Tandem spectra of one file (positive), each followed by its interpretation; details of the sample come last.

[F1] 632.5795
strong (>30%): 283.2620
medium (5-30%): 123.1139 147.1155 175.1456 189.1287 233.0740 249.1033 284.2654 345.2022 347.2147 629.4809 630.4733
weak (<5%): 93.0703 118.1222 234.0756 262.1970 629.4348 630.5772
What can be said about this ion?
C37H78NO6+; most likely C37H74O6 as [M+NH4]+. No structure assigned. This scan alone may not settle the call. Retention 11.0 min.
Possible structures for C37H74O6 [M+NH4]+ (probability): CCCCCCCCCCCCCCCC(=O)OCCOCCOCCOCCOCCCCCCCCCCCCC 0.45; other 0.55
Fragment ions: m/z 283.2620 C18H35O2+; m/z 147.1155 C11H15+; m/z 93.0703 C7H9+

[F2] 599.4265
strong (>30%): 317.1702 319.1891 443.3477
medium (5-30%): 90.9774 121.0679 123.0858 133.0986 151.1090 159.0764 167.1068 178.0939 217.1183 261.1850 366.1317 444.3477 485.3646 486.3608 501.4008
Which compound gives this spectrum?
Small ions: 167.1068 C10H15O2+. Retention 11.0 min.

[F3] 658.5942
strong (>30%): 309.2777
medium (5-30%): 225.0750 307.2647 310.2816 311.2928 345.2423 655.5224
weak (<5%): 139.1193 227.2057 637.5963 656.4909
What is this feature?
Ranked ion formulas (unconfirmed): C39H80NO6+ (36% of fragment height). Retention 11.3 min.

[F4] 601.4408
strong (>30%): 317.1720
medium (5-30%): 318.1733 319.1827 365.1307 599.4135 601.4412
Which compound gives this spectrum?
Ion formula probably C37H61O6+. This scan alone may not settle the call. Retention 10.7 min.

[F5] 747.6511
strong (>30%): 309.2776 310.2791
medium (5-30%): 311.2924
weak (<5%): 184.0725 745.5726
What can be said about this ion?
Ranked ion formulas (unconfirmed): C46H88N2O3P+ (54% of fragment height). Retention 10.9 min.

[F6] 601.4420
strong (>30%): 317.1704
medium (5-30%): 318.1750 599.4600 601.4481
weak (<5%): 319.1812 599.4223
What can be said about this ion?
Ion formula probably C37H61O6+. This scan alone may not settle the call. Some main peaks are unassigned, so the spectrum may be mixed. Retention 10.8 min.

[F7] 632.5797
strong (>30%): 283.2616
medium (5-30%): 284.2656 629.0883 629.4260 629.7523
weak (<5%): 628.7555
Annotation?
C37H78NO6+; most likely C37H74O6 as [M+NH4]+. No structure assigned. Likely class: Fatty Acyls. Retention 11.3 min.
Possible structures for C37H74O6 [M+NH4]+ (probability): CCCCCCCCCCCCCCCC(=O)OCCOCCOCCOCCOCCCCCCCCCCCCC 0.30; CCCCCCCCCCCCCCCCCCCCCCCCCCCCC(=O)OCCOCCOCCOCCO (in silico) 0.07; other 0.63
Fragment ions: m/z 283.2616 C18H35O2+

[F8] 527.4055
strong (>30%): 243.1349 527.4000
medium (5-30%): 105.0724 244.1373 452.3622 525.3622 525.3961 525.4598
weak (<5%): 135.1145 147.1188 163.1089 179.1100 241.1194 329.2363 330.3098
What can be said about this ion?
Ion formula probably C32H56NaO4+. This ion alone may not settle the call. Retention 10.8 min.
Fragment ions: m/z 243.1349 C14H20NaO2+; m/z 241.1194 C14H18NaO2+; m/z 163.1089 C9H16NaO+

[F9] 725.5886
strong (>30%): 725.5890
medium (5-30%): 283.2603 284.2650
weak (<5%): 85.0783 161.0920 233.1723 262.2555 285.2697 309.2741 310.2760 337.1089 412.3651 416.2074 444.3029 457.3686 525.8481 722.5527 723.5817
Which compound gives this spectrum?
Ion formula probably C41H82NaO8+. This ion alone may not settle the call. Retention 11.4 min.

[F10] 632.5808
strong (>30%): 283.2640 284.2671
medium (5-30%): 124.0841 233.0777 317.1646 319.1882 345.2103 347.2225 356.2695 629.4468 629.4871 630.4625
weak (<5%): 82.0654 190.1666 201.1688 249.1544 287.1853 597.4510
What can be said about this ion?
Ion formula C37H78NO6+; adduct and structure open. This scan alone may not settle the call. Retention 11.0 min.

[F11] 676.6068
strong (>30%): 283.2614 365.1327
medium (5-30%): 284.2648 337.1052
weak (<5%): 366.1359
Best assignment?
[M+NH4]+ of C39H78O7; probably CCCCCCCCCCCCCCCC(=O)OCCOCCOCCOCCOCCOCCCCCCCCCCCCC or a near isomer. Retention 10.8 min.

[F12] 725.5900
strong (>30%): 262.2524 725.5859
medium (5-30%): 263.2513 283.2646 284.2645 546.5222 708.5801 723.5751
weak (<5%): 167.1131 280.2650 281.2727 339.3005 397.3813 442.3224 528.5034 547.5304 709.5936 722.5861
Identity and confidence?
Ion formula probably C41H82NaO8+. This ion alone may not settle the call. Retention 11.3 min.

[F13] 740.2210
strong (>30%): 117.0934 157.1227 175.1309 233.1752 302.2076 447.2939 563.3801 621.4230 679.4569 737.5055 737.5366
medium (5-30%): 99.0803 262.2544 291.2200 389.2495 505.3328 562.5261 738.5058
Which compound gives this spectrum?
Small ions: 157.1227 C9H17O2+, 99.0803 C6H11O+. Retention 11.2 min.

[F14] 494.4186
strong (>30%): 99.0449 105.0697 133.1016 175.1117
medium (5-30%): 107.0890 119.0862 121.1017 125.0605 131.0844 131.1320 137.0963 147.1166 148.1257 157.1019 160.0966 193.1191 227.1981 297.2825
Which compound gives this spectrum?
C30H56NO4+; most likely C30H52O4 as [M+NH4]+. No structure assigned. This scan alone may not settle the call. Retention 10.8 min.
Fragment ions: m/z 175.1117 C12H15O+; m/z 160.0966 C7H14NO3+; m/z 147.1166 C11H15+; m/z 137.0963 C9H13O+; m/z 133.1016 C10H13+; m/z 131.0844 C10H11+; m/z 121.1017 C9H13+; m/z 105.0697 C8H9+

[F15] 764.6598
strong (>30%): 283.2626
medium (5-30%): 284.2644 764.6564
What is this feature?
Ion formula probably C43H90NO9+. Retention 10.8 min.
Possible structures for C43H86O9 [M+NH4]+ (probability): CCCCCCCCCCCCCCCC(=O)OCCOCCOCCOCCOCCOCCOCCOCCCCCCCCCCCCC 0.48; other 0.52
Fragment ions: m/z 764.6564 C43H90NO9+ (precursor); m/z 283.2626 C18H35O2+

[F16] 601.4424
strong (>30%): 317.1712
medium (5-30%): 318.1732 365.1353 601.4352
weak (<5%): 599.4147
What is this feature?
Ion formula probably C37H61O6+. This scan alone may not settle the call. Some main peaks are unassigned, so the spectrum may be mixed. Retention 10.8 min.

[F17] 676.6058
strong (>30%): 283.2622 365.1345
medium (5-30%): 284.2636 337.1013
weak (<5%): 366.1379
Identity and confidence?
[M+NH4]+ of C39H78O7; probably CCCCCCCCCCCCCCCC(=O)OCCOCCOCCOCCOCCOCCCCCCCCCCCCC or a near isomer. Retention 10.9 min.
Possible structures for C39H78O7 [M+NH4]+ (probability): CCCCCCCCCCCCCCCC(=O)OCCOCCOCCOCCOCCOCCCCCCCCCCCCC 0.73; other 0.27
Fragment ions: m/z 283.2622 C18H35O2+

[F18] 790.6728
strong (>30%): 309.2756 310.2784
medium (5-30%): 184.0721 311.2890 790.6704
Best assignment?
Ion formula probably C45H92NO9+. This scan alone may not settle the call. Some main peaks are unassigned, so the spectrum may be mixed. Retention 10.8 min.

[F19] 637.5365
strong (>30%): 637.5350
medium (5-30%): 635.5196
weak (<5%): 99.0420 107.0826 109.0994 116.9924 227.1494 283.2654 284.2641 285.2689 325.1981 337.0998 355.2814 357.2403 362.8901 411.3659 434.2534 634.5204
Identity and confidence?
Ion formula probably C39H73O6+. Retention 11.2 min.

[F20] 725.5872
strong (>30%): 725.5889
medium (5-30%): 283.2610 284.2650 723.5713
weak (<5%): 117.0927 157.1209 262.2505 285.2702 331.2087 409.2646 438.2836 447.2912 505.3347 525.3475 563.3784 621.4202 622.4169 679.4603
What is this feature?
Ion formula probably C41H82NaO8+. This ion alone may not settle the call. Retention 11.0 min.

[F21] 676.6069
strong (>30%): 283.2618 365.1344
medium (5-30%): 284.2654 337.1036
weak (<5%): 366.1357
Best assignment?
[M+NH4]+ of C39H78O7; probably CCCCCCCCCCCCCCCC(=O)OCCOCCOCCOCCOCCOCCCCCCCCCCCCC or a near isomer. Retention 11.4 min.
Possible structures for C39H78O7 [M+NH4]+ (probability): CCCCCCCCCCCCCCCC(=O)OCCOCCOCCOCCOCCOCCCCCCCCCCCCC 0.73; other 0.27
Fragment ions: m/z 283.2618 C18H35O2+

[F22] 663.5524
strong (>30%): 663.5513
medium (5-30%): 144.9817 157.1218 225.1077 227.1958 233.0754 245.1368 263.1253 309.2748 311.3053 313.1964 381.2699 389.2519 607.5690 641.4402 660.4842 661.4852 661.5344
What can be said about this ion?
Ion formula probably C41H75O6+. This scan alone may not settle the call. Retention 11.1 min.

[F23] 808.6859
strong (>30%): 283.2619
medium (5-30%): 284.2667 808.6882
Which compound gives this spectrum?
Tentatively CCCCCCCCCCCCCCCC(=O)OCCOCCOCCOCCOCCOCCOCCOCCOCCCCCCCCCCCCC or a related isomer (C45H90O10, [M+NH4]+). This scan alone may not settle the call. Retention 10.8 min.
Possible structures for C45H90O10 [M+NH4]+ (probability): CCCCCCCCCCCCCCCC(=O)OCCOCCOCCOCCOCCOCCOCCOCCOCCCCCCCCCCCCC 0.70; other 0.30
Fragment ions: m/z 808.6882 C45H94NO10+ (precursor); m/z 283.2619 C18H35O2+

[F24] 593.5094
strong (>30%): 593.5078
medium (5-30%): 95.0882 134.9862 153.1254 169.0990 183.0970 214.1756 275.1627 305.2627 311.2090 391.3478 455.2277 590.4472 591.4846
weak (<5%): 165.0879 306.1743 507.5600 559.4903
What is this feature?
Ion formula probably C35H70NaO5+. This ion alone may not settle the call. Retention 11.4 min.

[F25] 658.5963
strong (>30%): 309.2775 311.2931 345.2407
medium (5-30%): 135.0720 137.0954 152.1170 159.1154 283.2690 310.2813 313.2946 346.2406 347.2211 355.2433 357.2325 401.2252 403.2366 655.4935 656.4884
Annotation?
Ranked ion formulas (unconfirmed): C39H80NO6+ (41% of fragment height). The first would be C39H76O6 as [M+NH4]+. If C39H80NO6+: main product ions: 311.2931 C20H39O2+, 309.2775 C20H37O2+, 159.1154 C12H15+, 137.0954 C9H13O+. Retention 11.1 min.

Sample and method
Sample origin: Homo sapiens
Acquired on: maXis
Study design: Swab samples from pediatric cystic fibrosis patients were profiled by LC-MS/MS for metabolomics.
Clinical group: pediatric cystic fibrosis
Method: maXis LC-MS/MS
Data set: Pediatric CF samples
Keywords: Cystic fibrosis, pediatric
MassIVE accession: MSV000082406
